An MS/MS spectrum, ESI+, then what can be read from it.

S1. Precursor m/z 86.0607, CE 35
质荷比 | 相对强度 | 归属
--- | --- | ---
56.9878 | 5 | 
59.0663 | 4 | 
68.0252 | 5 | 
68.0502 | 5 | C4H6N+ loss of H2O
69.0343 | 49 | C4H5O+ loss of NH3
70.0659 | 5 | 
86.0607 | 100 | C4H8NO+ (precursor)
Assignment: Best ion formula, uncertain: C4H8NO+. RT = 692 s

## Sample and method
Organism: Bacteroides fragilis
Acquired on: Thermo Q-Exactive HF
Material: microbial cells
Strain: ATCC 25285
Treatment: 13C-labelled inulin tracer
Time: 24 h
Method: HILIC-HRMS
Title: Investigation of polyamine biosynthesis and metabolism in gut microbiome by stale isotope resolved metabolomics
